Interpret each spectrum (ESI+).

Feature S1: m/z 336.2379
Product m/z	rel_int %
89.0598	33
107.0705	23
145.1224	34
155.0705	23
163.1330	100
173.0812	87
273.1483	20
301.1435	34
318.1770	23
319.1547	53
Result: Tentatively 6-[2-(2-hexoxyethoxy)ethoxy]-6-oxohexanoic acid, CCCCCCOCCOCCOC(=O)CCCCC(=O)O or a related isomer (C16H30O6, [M+NH4]+). It comes off at 7.6 min.
Annotated peaks: 89.0598 = C4H9O2+ | 107.0705 = C4H11O3+ | 145.1224 = C8H17O2+ | 155.0705 = C8H11O3+ | 163.1330 = C8H19O3+ | 173.0812 = C8H13O4+

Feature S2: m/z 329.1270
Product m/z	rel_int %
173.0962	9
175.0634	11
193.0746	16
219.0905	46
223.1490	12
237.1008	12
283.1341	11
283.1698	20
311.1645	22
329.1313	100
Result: Unassigned. It comes off at 7.6 min.

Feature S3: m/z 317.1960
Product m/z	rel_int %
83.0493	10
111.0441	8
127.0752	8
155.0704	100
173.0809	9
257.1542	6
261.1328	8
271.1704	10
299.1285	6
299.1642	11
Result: Ion C16H29O6+, likely [M+H]+ of C16H28O6; structure open. It comes off at 7.7 min.
Annotated peaks: 83.0493 = C5H7O+ | 111.0441 = C6H7O2+ | 127.0752 = C7H11O2+ | 155.0704 = C8H11O3+ | 173.0809 = C8H13O4+ | 261.1328 = C12H21O6+ (loss of C4H8)

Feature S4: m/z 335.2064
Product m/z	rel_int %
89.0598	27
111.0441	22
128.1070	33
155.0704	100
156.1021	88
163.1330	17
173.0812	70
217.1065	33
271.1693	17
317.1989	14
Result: Tentatively 6-[2-[2-(2-butoxyethoxy)ethoxy]ethoxy]-6-oxohexanoic acid, CCCCOCCOCCOCCOC(=O)CCCCC(=O)O or a related isomer (C16H30O7, [M+H]+). It comes off at 7.7 min.
Annotated peaks: 89.0598 = C4H9O2+ | 111.0441 = C6H7O2+ | 155.0704 = C8H11O3+ | 163.1330 = C8H19O3+ | 173.0812 = C8H13O4+ | 217.1065 = C10H17O5+
Structure candidates for C16H30O7 [M+H]+, most likely first: 6-[2-[2-(2-butoxyethoxy)ethoxy]ethoxy]-6-oxohexanoic acid, CCCCOCCOCCOCCOC(=O)CCCCC(=O)O 0.19 | none of these 0.81

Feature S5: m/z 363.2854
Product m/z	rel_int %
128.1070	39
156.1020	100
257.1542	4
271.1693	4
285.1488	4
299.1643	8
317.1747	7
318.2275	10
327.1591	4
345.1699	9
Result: Tentative formulas, best first: C18H39N2O5+ (56% of fragment height). Fragments with one fitting formula: 156.1020 C8H14NO2+, 128.1070 C7H14NO+. It comes off at 7.7 min.

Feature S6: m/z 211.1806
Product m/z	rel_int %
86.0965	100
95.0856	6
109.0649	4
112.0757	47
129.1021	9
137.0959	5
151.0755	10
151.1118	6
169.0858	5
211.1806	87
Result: Tentatively N-cyclohexylpiperidine-1-carboxamide, O=C(NC1CCCCC1)N1CCCCC1 or a related isomer (C12H22N2O, [M+H]+). It comes off at 7.8 min.
Annotated peaks: 86.0965 = C5H12N+ | 95.0856 = C7H11+ | 109.0649 = C7H9O+ | 112.0757 = C6H10NO+ (loss of C6H13N) | 129.1021 = C6H13N2O+ (loss of C6H10) | 137.0959 = C9H13O+ (loss of C3H10N2) | 151.1118 = C10H15O+ (loss of C2H8N2) | 211.1806 = C12H23N2O+ (precursor)
Structure candidates for C12H22N2O [M+H]+, most likely first: N-cyclohexylpiperidine-1-carboxamide, O=C(NC1CCCCC1)N1CCCCC1 0.27 | none of these 0.73

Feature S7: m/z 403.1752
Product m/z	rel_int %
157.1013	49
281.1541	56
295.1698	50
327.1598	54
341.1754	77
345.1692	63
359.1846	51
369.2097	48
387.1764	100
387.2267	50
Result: Reads as metal adduct ion. It comes off at 7.8 min.

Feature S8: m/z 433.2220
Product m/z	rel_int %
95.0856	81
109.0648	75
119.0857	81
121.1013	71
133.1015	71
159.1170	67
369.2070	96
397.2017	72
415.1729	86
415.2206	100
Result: Ion C24H33O7+, likely [M+H]+ of C24H32O7; structure open. It comes off at 7.9 min.
Annotated peaks: 95.0856 = C7H11+ | 109.0648 = C7H9O+ | 119.0857 = C9H11+ | 121.1013 = C9H13+ | 133.1015 = C10H13+ | 159.1170 = C12H15+ | 369.2070 = C23H29O4+ (loss of CH2O2 + H2O) | 397.2017 = C24H29O5+ (loss of 2 H2O)

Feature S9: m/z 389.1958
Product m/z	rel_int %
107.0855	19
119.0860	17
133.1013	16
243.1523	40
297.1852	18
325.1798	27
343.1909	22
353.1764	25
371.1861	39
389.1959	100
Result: Ion formula C22H29O6+; adduct and structure open. It comes off at 8.0 min.
Annotated peaks: 107.0855 = C8H11+ | 119.0860 = C9H11+ | 133.1013 = C10H13+ | 297.1852 = C20H25O2+ (loss of C2H4O4) | 325.1798 = C21H25O3+ (loss of CH2O2 + H2O) | 343.1909 = C21H27O4+ (loss of CH2O2) | 371.1861 = C22H27O5+ (loss of H2O) | 389.1959 = C22H29O6+ (precursor)

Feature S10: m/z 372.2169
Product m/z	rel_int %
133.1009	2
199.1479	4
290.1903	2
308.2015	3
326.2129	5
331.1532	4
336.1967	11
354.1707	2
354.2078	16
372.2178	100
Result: Ion formula C22H30NO4+; adduct and structure open. It comes off at 8.3 min.

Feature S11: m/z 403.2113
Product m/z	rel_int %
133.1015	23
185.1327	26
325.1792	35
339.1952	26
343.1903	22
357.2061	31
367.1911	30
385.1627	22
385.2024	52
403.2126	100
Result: Ion formula C23H31O6+; adduct and structure open. It comes off at 8.3 min.
Annotated peaks: 133.1015 = C10H13+ | 185.1327 = C14H17+ | 325.1792 = C21H25O3+ (loss of C2H6O3) | 339.1952 = C22H27O3+ (loss of CH2O2 + H2O) | 343.1903 = C21H27O4+ (loss of C2H4O2) | 357.2061 = C22H29O4+ (loss of CH2O2) | 367.1911 = C23H27O4+ (loss of 2 H2O) | 403.2126 = C23H31O6+ (precursor)

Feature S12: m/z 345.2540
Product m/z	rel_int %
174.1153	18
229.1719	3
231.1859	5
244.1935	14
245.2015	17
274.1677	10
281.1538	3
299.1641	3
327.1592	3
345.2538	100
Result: Ion C21H33N2O2+, likely [M+H]+ of C21H32N2O2; structure open. A better scan would help confirm this. It comes off at 8.5 min.
Annotated peaks: 174.1153 = C11H14N2+• | 231.1859 = C15H23N2+ | 244.1935 = C16H24N2+• | 245.2015 = C16H25N2+ | 274.1677 = C16H22N2O2+• | 345.2538 = C21H33N2O2+ (precursor)

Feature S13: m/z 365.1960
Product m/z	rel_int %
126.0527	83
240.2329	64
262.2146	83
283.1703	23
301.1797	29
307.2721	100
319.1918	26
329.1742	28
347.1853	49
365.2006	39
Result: Ion C20H29O6+, likely [M+H]+ of C20H28O6; structure open. It comes off at 8.6 min.
Annotated peaks: 283.1703 = C19H23O2+ (loss of CH6O4) | 301.1797 = C19H25O3+ (loss of CH2O2 + H2O) | 329.1742 = C20H25O4+ (loss of 2 H2O) | 347.1853 = C20H27O5+ (loss of H2O)

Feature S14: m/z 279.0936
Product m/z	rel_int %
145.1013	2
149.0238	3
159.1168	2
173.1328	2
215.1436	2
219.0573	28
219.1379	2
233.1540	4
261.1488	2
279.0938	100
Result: Ion formula C18H16OP+; adduct and structure open. It comes off at 8.6 min.

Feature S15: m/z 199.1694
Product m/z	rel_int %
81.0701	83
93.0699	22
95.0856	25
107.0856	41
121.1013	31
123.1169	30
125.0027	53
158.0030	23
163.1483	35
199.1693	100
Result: Ion C12H23O2+, likely [M+H]+ of C12H22O2; structure open. It comes off at 8.7 min.
Annotated peaks: 81.0701 = C6H9+ | 93.0699 = C7H9+ | 95.0856 = C7H11+ | 107.0856 = C8H11+ (loss of C4H12O2) | 121.1013 = C9H13+ (loss of C3H10O2) | 123.1169 = C9H15+ (loss of C3H8O2) | 163.1483 = C12H19+ (loss of 2 H2O) | 199.1693 = C12H23O2+ (precursor)

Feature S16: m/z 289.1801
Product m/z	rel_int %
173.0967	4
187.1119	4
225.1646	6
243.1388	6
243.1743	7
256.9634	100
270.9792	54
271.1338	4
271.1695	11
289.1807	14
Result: Ion formula C18H25O3+; adduct and structure open. Some main peaks are unassigned, so the spectrum may be mixed. It comes off at 8.7 min.

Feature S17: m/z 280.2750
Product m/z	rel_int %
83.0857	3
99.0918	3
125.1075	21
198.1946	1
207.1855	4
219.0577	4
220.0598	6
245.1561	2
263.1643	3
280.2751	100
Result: Tentative formulas, best first: C17H34N3+ (36% of fragment height). Fragments with one fitting formula: 125.1075 C7H13N2+, 99.0918 C5H11N2+, 83.0857 C6H11+. It comes off at 8.7 min.

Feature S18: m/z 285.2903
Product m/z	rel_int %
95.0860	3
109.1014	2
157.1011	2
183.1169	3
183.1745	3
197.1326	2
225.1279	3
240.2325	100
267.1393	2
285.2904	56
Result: [M+H]+ of C17H36N2O; probably N-[3-(Dimethylamino)propyl]dodecanamide, CCCCCCCCCCCC(=O)NCCCN(C)C or a near isomer. It comes off at 8.7 min.
Annotated peaks: 240.2325 = C15H30NO+ (loss of C2H7N) | 285.2904 = C17H37N2O+ (precursor)
Structure candidates for C17H36N2O [M+H]+, most likely first: N-[3-(Dimethylamino)propyl]dodecanamide, CCCCCCCCCCCC(=O)NCCCN(C)C 0.74 | none of these 0.26

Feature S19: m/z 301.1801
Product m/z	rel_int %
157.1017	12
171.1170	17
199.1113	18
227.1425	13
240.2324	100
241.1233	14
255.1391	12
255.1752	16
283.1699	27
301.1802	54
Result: Ion formula C19H25O3+; adduct and structure open. It comes off at 8.8 min.
Annotated peaks: 157.1017 = C12H13+ | 171.1170 = C13H15+ | 199.1113 = C14H15O+ | 227.1425 = C16H19O+ (loss of C3H6O2) | 241.1233 = C16H17O2+ (loss of C3H8O) | 255.1752 = C18H23O+ (loss of CH2O2) | 283.1699 = C19H23O2+ (loss of H2O) | 301.1802 = C19H25O3+ (precursor)

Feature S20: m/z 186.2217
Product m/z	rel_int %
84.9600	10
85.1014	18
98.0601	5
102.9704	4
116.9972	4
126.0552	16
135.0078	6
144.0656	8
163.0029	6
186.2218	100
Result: Ion formula C12H28N+; adduct and structure open. It comes off at 8.9 min.

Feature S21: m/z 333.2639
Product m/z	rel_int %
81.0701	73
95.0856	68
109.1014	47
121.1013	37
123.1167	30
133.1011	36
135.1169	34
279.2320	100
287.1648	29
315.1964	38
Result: Tentatively 9,11,12-trihydroxyoctadecanoic acid, CCCCCCC(O)C(O)CC(O)CCCCCCCC(=O)O or a related isomer (C18H36O5, [M+H]+). Class: Fatty Acyls. A better scan would help confirm this. It comes off at 9.0 min.
Annotated peaks: 81.0701 = C6H9+ | 95.0856 = C7H11+ | 109.1014 = C8H13+ | 121.1013 = C9H13+ | 123.1167 = C9H15+ | 133.1011 = C10H13+ | 135.1169 = C10H15+ | 279.2320 = C18H31O2+ (loss of 3 H2O)

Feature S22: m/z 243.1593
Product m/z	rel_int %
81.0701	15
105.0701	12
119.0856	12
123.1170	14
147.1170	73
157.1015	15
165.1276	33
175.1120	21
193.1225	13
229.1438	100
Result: A weak lead: FA 12:2;O2 methyl ester, C13H22O4, [M+H]+. It comes off at 9.0 min.
Annotated peaks: 81.0701 = C6H9+ | 105.0701 = C8H9+ | 119.0856 = C9H11+ | 123.1170 = C9H15+ | 147.1170 = C11H15+ (loss of C2H8O4) | 157.1015 = C12H13+ (loss of CH10O4) | 165.1276 = C11H17O+ (loss of C2H6O3) | 175.1120 = C12H15O+ (loss of CH8O3) | 193.1225 = C12H17O2+ (loss of CH6O2) | 229.1438 = C12H21O4+ (loss of CH2)

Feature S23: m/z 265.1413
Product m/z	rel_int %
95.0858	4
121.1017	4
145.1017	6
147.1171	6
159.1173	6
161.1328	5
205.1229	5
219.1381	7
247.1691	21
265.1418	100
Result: Tentative composition C13H22NaO4+. It comes off at 9.0 min.
Annotated peaks: 95.0858 = C7H11+ | 121.1017 = C9H13+ | 145.1017 = C11H13+ | 147.1171 = C11H15+ | 159.1173 = C12H15+ | 161.1328 = C12H17+ | 205.1229 = C13H17O2+ (loss of H5NaO2) | 265.1418 = C13H22NaO4+ (precursor)

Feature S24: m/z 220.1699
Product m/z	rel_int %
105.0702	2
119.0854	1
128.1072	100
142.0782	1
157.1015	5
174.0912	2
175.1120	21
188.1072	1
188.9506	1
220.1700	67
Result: Ion C14H22NO+, likely [M+H]+ of C14H21NO; structure open. It comes off at 9.0 min.
Annotated peaks: 128.1072 = C7H14NO+ (loss of C7H8) | 157.1015 = C12H13+ (loss of C2H9NO) | 175.1120 = C12H15O+ (loss of C2H7N) | 220.1700 = C14H22NO+ (precursor)

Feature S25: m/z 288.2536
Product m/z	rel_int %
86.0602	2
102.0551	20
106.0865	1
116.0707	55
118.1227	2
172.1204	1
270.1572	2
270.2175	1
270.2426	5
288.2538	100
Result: Tentatively 2-(dodecylamino)-3-hydroxybutanoic acid, CCCCCCCCCCCCNC(C(=O)O)C(C)O or a related isomer (C16H33NO3, [M+H]+). It comes off at 9.1 min.
Annotated peaks: 102.0551 = C4H8NO2+ | 116.0707 = C5H10NO2+ | 118.1227 = C6H16NO+ | 270.2426 = C16H32NO2+ (loss of H2O) | 288.2538 = C16H34NO3+ (precursor)
Structure candidates for C16H33NO3 [M+H]+, most likely first: 2-(dodecylamino)-3-hydroxybutanoic acid, CCCCCCCCCCCCNC(C(=O)O)C(C)O 0.59 | none of these 0.41

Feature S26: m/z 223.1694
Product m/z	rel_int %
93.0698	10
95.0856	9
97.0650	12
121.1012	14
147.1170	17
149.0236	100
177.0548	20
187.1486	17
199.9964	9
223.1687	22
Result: Ion formula C14H23O2+; adduct and structure open. Some main peaks are unassigned, so the spectrum may be mixed. It comes off at 9.2 min.

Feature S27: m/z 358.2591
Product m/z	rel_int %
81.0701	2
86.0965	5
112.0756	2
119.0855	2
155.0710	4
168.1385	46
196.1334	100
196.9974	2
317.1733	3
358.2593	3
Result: Ion formula C19H36NO5+; adduct and structure open. A better scan would help confirm this. It comes off at 9.3 min.
Annotated peaks: 168.1385 = C10H18NO+ | 196.1334 = C11H18NO2+ | 358.2593 = C19H36NO5+ (precursor)

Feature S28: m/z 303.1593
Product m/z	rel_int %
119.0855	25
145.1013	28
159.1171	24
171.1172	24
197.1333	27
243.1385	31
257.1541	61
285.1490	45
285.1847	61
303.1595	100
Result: Ion formula C18H23O4+; adduct and structure open. It comes off at 9.3 min.
Annotated peaks: 119.0855 = C9H11+ | 145.1013 = C11H13+ | 159.1171 = C12H15+ | 171.1172 = C13H15+ | 197.1333 = C15H17+ | 243.1385 = C16H19O2+ (loss of C2H4O2) | 257.1541 = C17H21O2+ (loss of CH2O2) | 285.1490 = C18H21O3+ (loss of H2O) | 303.1595 = C18H23O4+ (precursor)

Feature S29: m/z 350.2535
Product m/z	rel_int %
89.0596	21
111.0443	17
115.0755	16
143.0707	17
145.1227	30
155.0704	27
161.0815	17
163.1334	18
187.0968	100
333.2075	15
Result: Tentative composition C17H36NO6+. It comes off at 9.4 min.
Annotated peaks: 89.0596 = C4H9O2+ | 111.0443 = C6H7O2+ | 115.0755 = C6H11O2+ | 143.0707 = C7H11O3+ | 145.1227 = C8H17O2+ | 155.0704 = C8H11O3+ | 161.0815 = C7H13O4+ | 163.1334 = C8H19O3+ | 187.0968 = C9H15O4+

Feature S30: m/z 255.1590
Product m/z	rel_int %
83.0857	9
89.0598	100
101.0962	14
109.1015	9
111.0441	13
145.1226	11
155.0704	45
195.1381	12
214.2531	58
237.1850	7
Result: Tentative composition C14H23O4+. It comes off at 9.4 min.
Annotated peaks: 83.0857 = C6H11+ | 101.0962 = C6H13O+ | 109.1015 = C8H13+ | 111.0441 = C6H7O2+ | 145.1226 = C8H17O2+ | 155.0704 = C8H11O3+ | 195.1381 = C12H19O2+ (loss of C2H4O2)

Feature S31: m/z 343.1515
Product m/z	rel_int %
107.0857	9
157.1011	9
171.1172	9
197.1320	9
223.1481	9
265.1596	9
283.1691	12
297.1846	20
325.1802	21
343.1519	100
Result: Fragments with one fitting formula: 171.1172 C13H15+, 157.1011 C12H13+, 107.0857 C8H11+. It comes off at 9.4 min.

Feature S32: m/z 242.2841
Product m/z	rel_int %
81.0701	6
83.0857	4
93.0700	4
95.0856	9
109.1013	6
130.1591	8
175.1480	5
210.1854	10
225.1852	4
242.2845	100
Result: Tentative composition C16H36N+. It comes off at 9.4 min.

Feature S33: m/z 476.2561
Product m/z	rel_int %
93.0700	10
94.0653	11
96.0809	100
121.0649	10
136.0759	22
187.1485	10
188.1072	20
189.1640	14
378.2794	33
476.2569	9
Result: Tentative formulas, best first: C26H39NO5P+ (100% of fragment height). Neutral losses: H3PO4 to 378.2794. Fragments with one fitting formula: 136.0759 C8H10NO+, 121.0649 C8H9O+, 96.0809 C6H10N+, 94.0653 C6H8N+, 93.0700 C7H9+. Commonly read as 136.0759 (tyrosine immonium), though other structures fit. It comes off at 9.5 min.

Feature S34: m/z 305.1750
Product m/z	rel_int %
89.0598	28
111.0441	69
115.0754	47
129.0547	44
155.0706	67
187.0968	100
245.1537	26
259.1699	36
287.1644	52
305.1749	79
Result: Ion formula C18H25O4+; adduct and structure open. A better scan would help confirm this. It comes off at 9.5 min.
Annotated peaks: 111.0441 = C6H7O2+ | 115.0754 = C6H11O2+ | 129.0547 = C6H9O3+ | 155.0706 = C8H11O3+ | 187.0968 = C9H15O4+ | 245.1537 = C16H21O2+ (loss of C2H4O2) | 259.1699 = C17H23O2+ (loss of CH2O2) | 287.1644 = C18H23O3+ (loss of H2O) | 305.1749 = C18H25O4+ (precursor)

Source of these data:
Source given for the study: environmental samples
Mass spectrometer: Q Exactive
Extract: solid phase extraction (PPL), methanol
Method: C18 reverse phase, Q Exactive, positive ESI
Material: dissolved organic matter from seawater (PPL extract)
Data set: Lab ETNP 2017 and 2018
